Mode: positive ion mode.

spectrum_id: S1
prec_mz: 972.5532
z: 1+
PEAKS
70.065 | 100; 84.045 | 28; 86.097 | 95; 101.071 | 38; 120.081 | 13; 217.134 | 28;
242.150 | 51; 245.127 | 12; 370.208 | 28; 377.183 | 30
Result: Tentative composition C46H74N11O12+. It comes off at 3.5 min.
Peaks:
  245.127 C12H15N5O+•
  242.150 C11H20N3O3+
  217.134 C13H17N2O+
  120.081 C8H10N+
  101.071 C4H9N2O+
  86.097 C5H12N+
  84.045 C4H6NO+
  70.065 C4H8N+

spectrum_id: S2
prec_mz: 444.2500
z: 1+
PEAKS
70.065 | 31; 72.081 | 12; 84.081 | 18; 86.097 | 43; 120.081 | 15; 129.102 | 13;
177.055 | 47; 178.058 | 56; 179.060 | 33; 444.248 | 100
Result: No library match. Ranked ion formulas (unconfirmed): C24H34N3O5+, score 0.09. Small ions: 129.102 C6H13N2O+, 120.081 C8H10N+, 86.097 C5H12N+, 84.081 C5H10N+, 72.081 C4H10N+, 70.065 C4H8N+. It comes off at 3.5 min.

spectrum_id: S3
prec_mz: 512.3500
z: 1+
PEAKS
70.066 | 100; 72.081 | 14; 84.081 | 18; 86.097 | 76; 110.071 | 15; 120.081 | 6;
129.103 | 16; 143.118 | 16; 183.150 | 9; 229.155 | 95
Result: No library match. Formula: undetermined. Small ions: 143.118 C7H15N2O+, 129.103 C6H13N2O+, 120.081 C8H10N+, 110.071 C5H8N3+, 86.097 C5H12N+, 84.081 C5H10N+, 72.081 C4H10N+, 70.066 C4H8N+. It comes off at 3.6 min.

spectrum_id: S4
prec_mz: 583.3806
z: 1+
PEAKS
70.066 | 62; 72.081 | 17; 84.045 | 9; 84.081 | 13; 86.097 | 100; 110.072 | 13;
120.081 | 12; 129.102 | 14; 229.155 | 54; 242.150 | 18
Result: Tentative composition C28H51N6O7+. It comes off at 3.6 min.
Peaks:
  242.150 C11H20N3O3+
  229.155 C11H21N2O3+
  129.102 C6H13N2O+
  120.081 C8H10N+
  110.072 C5H8N3+
  86.097 C5H12N+
  84.081 C5H10N+
  84.045 C4H6NO+
  72.081 C4H10N+
  70.066 C4H8N+

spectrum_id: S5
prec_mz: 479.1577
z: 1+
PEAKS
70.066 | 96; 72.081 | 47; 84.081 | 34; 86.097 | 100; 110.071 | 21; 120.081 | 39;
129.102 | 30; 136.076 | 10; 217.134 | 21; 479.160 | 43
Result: [M+K]+ of C24H28N2O6, probably Diferuloyl putrescine, COc1cc(C=CC(=O)NCCCCNC(=O)C=Cc2ccc(O)c(OC)c2)ccc1O. Likely class: Cinnamic acids and derivatives. This ion alone may not settle the call. It comes off at 3.6 min.
Peaks:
  479.160 precursor
  217.134 C13H17N2O+
  136.076 C8H10NO+
  129.102 C6H13N2O+
  120.081 C8H10N+
  86.097 C5H12N+
  84.081 C5H10N+
  72.081 C4H10N+
  70.066 C4H8N+

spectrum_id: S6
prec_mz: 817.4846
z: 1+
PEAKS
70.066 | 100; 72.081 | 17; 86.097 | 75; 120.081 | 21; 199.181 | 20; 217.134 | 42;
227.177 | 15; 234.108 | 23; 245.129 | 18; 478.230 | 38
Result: Tentative composition C40H65N8O10+. It comes off at 3.6 min.
Peaks:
  478.230 C22H32N5O7+
  245.129 C14H17N2O2+
  234.108 C8H16N3O5+
  227.177 C12H23N2O2+
  217.134 C13H17N2O+
  199.181 C11H23N2O+
  120.081 C8H10N+
  86.097 C5H12N+
  72.081 C4H10N+
  70.066 C4H8N+

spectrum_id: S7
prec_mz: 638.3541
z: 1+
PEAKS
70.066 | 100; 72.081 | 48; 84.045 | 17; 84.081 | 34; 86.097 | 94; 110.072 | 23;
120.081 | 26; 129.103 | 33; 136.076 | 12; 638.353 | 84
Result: Tentative composition C32H49N5NaO7+. This ion alone may not settle the call. It comes off at 3.6 min.
Peaks:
  638.353 precursor
  136.076 C8H10NO+
  129.103 C6H13N2O+
  120.081 C8H10N+
  110.072 C5H8N3+
  86.097 C5H12N+
  84.081 C5H10N+
  84.045 C4H6NO+
  72.081 C4H10N+
  70.066 C4H8N+

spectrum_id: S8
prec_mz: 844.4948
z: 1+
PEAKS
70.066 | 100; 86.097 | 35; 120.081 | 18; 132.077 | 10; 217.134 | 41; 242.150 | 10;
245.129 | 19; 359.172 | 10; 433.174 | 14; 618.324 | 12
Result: Tentative composition C41H66N9O10+. It comes off at 3.6 min.
Peaks:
  433.174 C21H21N8O3+
  245.129 C14H17N2O2+
  242.150 C11H20N3O3+
  217.134 C13H17N2O+
  132.077 C4H10N3O2+
  120.081 C8H10N+
  86.097 C5H12N+
  70.066 C4H8N+

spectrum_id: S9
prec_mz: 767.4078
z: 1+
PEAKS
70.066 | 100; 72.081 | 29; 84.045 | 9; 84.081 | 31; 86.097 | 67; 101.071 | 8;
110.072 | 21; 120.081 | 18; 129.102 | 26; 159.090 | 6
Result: Tentative composition C36H56N8NaO9+. This ion alone may not settle the call. It comes off at 3.6 min.
Peaks:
  159.090 C8H12N2Na+
  129.102 C6H13N2O+
  120.081 C8H10N+
  110.072 C5H8N3+
  101.071 C4H9N2O+
  86.097 C5H12N+
  84.081 C5H10N+
  84.045 C4H6NO+
  72.081 C4H10N+
  70.066 C4H8N+

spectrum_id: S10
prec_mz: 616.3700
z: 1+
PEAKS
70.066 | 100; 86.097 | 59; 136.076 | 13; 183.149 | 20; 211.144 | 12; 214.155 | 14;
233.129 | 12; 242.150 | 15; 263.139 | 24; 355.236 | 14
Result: C32H50N5O7+; most likely C32H49N5O7 as [M+H]+. No structure assigned. Likely class: Polypeptides. It comes off at 3.7 min.
Peaks:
  263.139 C14H19N2O3+
  242.150 C11H20N3O3+
  233.129 C13H17N2O2+
  214.155 C10H20N3O2+
  211.144 C11H19N2O2+
  183.149 C10H19N2O+
  136.076 C8H10NO+
  86.097 C5H12N+
  70.066 C4H8N+

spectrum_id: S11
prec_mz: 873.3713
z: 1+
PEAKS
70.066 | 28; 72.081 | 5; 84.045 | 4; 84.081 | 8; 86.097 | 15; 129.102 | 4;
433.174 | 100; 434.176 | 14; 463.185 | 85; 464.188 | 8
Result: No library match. Formula: undetermined. Small ions: 86.097 C5H12N+, 84.081 C5H10N+, 70.066 C4H8N+. It comes off at 3.7 min.

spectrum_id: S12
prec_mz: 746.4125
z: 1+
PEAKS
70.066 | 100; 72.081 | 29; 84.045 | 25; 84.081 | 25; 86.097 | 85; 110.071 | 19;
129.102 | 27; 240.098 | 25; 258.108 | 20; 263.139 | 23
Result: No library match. Formula: undetermined. Small ions: 129.102 C6H13N2O+, 110.071 C5H8N3+, 86.097 C5H12N+, 84.081 C5H10N+, 84.045 C4H6NO+, 72.081 C4H10N+, 70.066 C4H8N+. It comes off at 3.7 min.

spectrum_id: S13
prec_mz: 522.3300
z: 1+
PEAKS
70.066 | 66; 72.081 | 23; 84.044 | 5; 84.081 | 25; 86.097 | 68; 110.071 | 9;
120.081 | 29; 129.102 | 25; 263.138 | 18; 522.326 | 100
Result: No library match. Ranked ion formulas (unconfirmed): C29H45N3NaO4+, score 0.12. Small ions: 129.102 C6H13N2O+, 120.081 C8H10N+, 110.071 C5H8N3+, 86.097 C5H12N+, 84.081 C5H10N+, 84.044 C4H6NO+, 72.081 C4H10N+, 70.066 C4H8N+. It comes off at 3.7 min.

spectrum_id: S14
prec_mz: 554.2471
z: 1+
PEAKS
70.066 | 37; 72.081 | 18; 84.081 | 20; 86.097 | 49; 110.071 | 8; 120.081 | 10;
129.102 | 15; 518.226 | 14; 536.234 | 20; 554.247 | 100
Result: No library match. Formula: undetermined. Mass differences fit 2 H2O to 518.226. Small ions: 129.102 C6H13N2O+, 120.081 C8H10N+, 110.071 C5H8N3+, 86.097 C5H12N+, 84.081 C5H10N+, 72.081 C4H10N+, 70.066 C4H8N+. It comes off at 3.7 min.

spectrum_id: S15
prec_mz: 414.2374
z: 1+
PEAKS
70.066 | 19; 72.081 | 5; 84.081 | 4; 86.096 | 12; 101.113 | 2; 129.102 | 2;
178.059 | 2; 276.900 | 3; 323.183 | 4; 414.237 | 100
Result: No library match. Formula: undetermined. Small ions: 129.102 C6H13N2O+, 86.096 C5H12N+, 84.081 C5H10N+, 72.081 C4H10N+, 70.066 C4H8N+. It comes off at 3.7 min.

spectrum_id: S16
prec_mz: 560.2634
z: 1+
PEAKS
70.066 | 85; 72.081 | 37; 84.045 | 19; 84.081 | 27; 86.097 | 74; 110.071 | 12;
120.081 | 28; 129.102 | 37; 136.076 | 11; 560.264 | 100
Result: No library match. Formula: undetermined. Small ions: 136.076 C8H10NO+, 129.102 C6H13N2O+, 120.081 C8H10N+, 110.071 C5H8N3+, 86.097 C5H12N+, 84.081 C5H10N+, 84.045 C4H6NO+, 72.081 C4H10N+, 70.066 C4H8N+. It comes off at 3.8 min.

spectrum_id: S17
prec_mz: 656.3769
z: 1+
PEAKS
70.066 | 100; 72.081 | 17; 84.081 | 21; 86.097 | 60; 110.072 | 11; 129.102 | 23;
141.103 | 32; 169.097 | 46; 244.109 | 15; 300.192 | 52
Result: Tentative composition C33H50N7O7+. It comes off at 3.8 min.
Peaks:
  300.192 C14H26N3O4+
  244.109 C13H14N3O2+
  169.097 C8H13N2O2+
  141.103 C7H13N2O+
  129.102 C6H13N2O+
  110.072 C5H8N3+
  86.097 C5H12N+
  84.081 C5H10N+
  72.081 C4H10N+
  70.066 C4H8N+

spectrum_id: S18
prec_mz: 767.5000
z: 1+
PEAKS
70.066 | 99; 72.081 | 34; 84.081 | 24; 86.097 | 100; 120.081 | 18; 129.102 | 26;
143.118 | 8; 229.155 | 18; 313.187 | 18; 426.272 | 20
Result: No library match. Formula: undetermined. Small ions: 143.118 C7H15N2O+, 129.102 C6H13N2O+, 120.081 C8H10N+, 86.097 C5H12N+, 84.081 C5H10N+, 72.081 C4H10N+, 70.066 C4H8N+. It comes off at 3.8 min.

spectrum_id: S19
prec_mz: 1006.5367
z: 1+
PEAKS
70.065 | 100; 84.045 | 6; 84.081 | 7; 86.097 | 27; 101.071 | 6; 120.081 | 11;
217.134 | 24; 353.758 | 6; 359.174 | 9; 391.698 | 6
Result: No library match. Formula: undetermined. Small ions: 120.081 C8H10N+, 101.071 C4H9N2O+, 86.097 C5H12N+, 84.081 C5H10N+, 84.045 C4H6NO+, 70.065 C4H8N+. It comes off at 3.8 min.

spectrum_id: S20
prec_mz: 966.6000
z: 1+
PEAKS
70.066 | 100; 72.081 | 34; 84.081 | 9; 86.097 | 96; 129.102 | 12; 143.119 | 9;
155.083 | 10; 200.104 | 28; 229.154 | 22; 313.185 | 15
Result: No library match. Formula: undetermined. Small ions: 129.102 C6H13N2O+, 86.097 C5H12N+, 84.081 C5H10N+, 72.081 C4H10N+, 70.066 C4H8N+. It comes off at 3.8 min.

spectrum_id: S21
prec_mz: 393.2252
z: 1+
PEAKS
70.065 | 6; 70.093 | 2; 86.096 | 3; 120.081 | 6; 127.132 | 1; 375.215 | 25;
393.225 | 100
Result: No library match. Formula: undetermined. Mass differences fit H2O to 375.215. Small ions: 120.081 C8H10N+, 86.096 C5H12N+, 70.065 C4H8N+. It comes off at 3.8 min.

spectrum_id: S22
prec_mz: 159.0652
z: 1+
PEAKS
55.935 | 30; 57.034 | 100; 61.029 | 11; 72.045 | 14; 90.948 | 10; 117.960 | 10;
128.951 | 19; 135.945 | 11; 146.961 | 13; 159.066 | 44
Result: Tentative composition C7H11O4+. It comes off at 3.9 min.
Peaks:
  159.066 precursor
  61.029 C2H5O2+
  57.034 C3H5O+
Candidates, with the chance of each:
  Glyceryl diacetate, CC(=O)OCC(CO)OC(C)=O as [M+H-H2O]+: 28%
  (3-acetyloxy-2-hydroxypropyl) acetate, CC(=O)OCC(O)COC(C)=O as [M+H-H2O]+: 6%
  2-acetyloxyprop-1-enyl acetate, CC(=O)OC=C(C)OC(C)=O as [M+H]+: 3%
  none of these: 63%

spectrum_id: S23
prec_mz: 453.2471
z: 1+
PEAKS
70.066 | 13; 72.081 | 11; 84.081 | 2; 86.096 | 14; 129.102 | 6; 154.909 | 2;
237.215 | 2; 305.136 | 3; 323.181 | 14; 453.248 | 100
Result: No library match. Formula: undetermined. Small ions: 129.102 C6H13N2O+, 86.096 C5H12N+, 84.081 C5H10N+, 72.081 C4H10N+, 70.066 C4H8N+. It comes off at 3.9 min.

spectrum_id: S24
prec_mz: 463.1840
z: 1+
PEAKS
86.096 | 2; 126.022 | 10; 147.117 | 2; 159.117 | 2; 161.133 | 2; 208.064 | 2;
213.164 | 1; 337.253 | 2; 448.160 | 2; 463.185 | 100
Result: [M+Na]+ of C24H28N2O6; best candidate, uncertain: Diferuloyl putrescine, COc1cc(C=CC(=O)NCCCCNC(=O)C=Cc2ccc(O)c(OC)c2)ccc1O. A better scan would help confirm this. It comes off at 3.9 min.
Peaks:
  463.185 precursor
  448.160 C23H25N2NaO6+•
  213.164 C16H21+
  208.064 C13H8N2O+•
  161.133 C12H17+
  159.117 C12H15+
  147.117 C11H15+
  86.096 C5H12N+
Candidates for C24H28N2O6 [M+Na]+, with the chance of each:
  Diferuloyl putrescine, COc1cc(C=CC(=O)NCCCCNC(=O)C=Cc2ccc(O)c(OC)c2)ccc1O: 61%
  COc1ccc(C=CC(=O)NCCCCNC(=O)C=Cc2ccc(OC)c(O)c2)cc1O: 4%
  none of these: 35%

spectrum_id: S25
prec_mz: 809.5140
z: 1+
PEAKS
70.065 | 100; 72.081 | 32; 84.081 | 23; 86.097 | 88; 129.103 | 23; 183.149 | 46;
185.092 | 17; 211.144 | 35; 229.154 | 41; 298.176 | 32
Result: Tentatively CCC(C)C(NC(=O)C(N)CO)C(=O)NC(C(=O)N1CCCC1C(=O)NCC(=O)NC(CC(C)C)C(=O)N1CCCC1C(=O)NC(CC(C)C)C(=O)O)C(C)CC or a related isomer (C39H68N8O10, [M+H]+). It comes off at 3.9 min.
Peaks:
  298.176 C14H24N3O4+
  229.154 C11H21N2O3+
  211.144 C11H19N2O2+
  185.092 C8H13N2O3+
  183.149 C10H19N2O+
  129.103 C6H13N2O+
  86.097 C5H12N+
  84.081 C5H10N+
  72.081 C4H10N+
  70.065 C4H8N+

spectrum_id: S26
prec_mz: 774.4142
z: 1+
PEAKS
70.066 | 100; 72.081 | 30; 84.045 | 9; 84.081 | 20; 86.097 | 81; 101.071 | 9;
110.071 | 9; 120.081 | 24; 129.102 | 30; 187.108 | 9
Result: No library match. Formula: undetermined. Small ions: 129.102 C6H13N2O+, 120.081 C8H10N+, 110.071 C5H8N3+, 101.071 C4H9N2O+, 86.097 C5H12N+, 84.081 C5H10N+, 84.045 C4H6NO+, 72.081 C4H10N+, 70.066 C4H8N+. It comes off at 4.0 min.

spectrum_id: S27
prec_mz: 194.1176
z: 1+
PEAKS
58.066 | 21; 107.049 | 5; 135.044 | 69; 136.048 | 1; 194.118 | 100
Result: [M]+ of C11H16NO2; best candidate, uncertain: (4-carboxyphenyl)methyl-trimethylazanium, C[N+](C)(C)Cc1ccc(C(=O)O)cc1. It comes off at 4.0 min.
Peaks:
  194.118 precursor
  135.044 C8H7O2+
  107.049 C7H7O+
  58.066 C3H8N+
Candidates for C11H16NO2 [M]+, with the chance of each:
  (4-carboxyphenyl)methyl-trimethylazanium, C[N+](C)(C)Cc1ccc(C(=O)O)cc1: 58%
  (3-carboxyphenyl)methyl-trimethylazanium, C[N+](C)(C)Cc1cccc(C(=O)O)c1: 6%
  none of these: 36%

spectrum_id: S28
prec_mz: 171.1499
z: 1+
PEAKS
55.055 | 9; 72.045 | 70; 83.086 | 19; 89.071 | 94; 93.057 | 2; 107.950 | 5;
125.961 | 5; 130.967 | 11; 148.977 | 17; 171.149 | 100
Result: C9H19N2O+; most likely C9H18N2O as [M+H]+. No structure assigned. It comes off at 4.0 min.
Peaks:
  171.149 precursor
  89.071 C3H9N2O+
  83.086 C6H11+
  72.045 C3H6NO+
  55.055 C4H7+
Candidates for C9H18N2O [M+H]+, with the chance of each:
  3-Cyclohexyl-1,1-dimethylurea, CN(C)C(=O)NC1CCCCC1: 28%
  none of these: 72%

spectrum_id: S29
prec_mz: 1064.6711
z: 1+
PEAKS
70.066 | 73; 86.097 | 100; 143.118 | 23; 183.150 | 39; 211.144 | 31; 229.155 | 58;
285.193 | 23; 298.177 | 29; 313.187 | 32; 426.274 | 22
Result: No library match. Formula: undetermined. Small ions: 86.097 C5H12N+, 70.066 C4H8N+. It comes off at 4.0 min.

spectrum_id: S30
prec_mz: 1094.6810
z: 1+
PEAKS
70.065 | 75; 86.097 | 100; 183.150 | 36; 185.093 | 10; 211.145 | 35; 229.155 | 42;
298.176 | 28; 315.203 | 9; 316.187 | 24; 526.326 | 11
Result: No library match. Formula: undetermined. Small ions: 86.097 C5H12N+, 70.065 C4H8N+. It comes off at 4.0 min.

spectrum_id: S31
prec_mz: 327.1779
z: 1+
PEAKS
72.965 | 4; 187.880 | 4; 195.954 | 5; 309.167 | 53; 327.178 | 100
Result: Tentative composition C15H28NaO6+. It comes off at 4.1 min.
Peaks:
  327.178 precursor
  309.167 C15H26NaO5+

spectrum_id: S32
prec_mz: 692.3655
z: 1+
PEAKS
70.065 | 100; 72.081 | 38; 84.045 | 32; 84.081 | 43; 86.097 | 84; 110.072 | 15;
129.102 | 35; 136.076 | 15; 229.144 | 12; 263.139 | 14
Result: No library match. Formula: undetermined. Small ions: 136.076 C8H10NO+, 129.102 C6H13N2O+, 110.072 C5H8N3+, 86.097 C5H12N+, 84.081 C5H10N+, 84.045 C4H6NO+, 72.081 C4H10N+, 70.065 C4H8N+. It comes off at 4.1 min.

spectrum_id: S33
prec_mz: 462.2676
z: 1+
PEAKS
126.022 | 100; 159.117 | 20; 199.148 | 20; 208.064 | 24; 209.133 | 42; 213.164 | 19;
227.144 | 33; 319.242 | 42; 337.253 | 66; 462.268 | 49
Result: Tentative composition C26H40NO4S+. It comes off at 4.1 min.
Peaks:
  462.268 precursor
  337.253 C24H33O+
  319.242 C24H31+
  227.144 C16H19O+
  213.164 C16H21+
  209.133 C16H17+
  208.064 C7H14NO4S+
  199.148 C15H19+
  159.117 C12H15+
  126.022 C2H8NO3S+

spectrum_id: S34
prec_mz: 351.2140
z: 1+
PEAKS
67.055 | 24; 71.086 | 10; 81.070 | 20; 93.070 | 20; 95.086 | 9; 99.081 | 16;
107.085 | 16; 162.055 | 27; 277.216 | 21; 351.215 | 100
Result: Tentative composition C18H32NaO5+. This spectrum alone may not be enough to confirm it. It comes off at 4.1 min.
Peaks:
  351.215 precursor
  277.216 C18H29O2+
  107.085 C8H11+
  99.081 C6H11O+
  95.086 C7H11+
  93.070 C7H9+
  81.070 C6H9+
  71.086 C5H11+
  67.055 C5H7+

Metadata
Species: Mus musculus
MS platform: Q Exactive
Study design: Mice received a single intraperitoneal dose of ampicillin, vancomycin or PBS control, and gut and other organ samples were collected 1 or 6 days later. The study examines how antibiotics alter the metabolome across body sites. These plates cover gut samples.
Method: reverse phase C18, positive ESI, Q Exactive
Material: stomach
Extract: methanol-water (1:1)
Study: ABX 3D Mouse Plates 1-16
Repository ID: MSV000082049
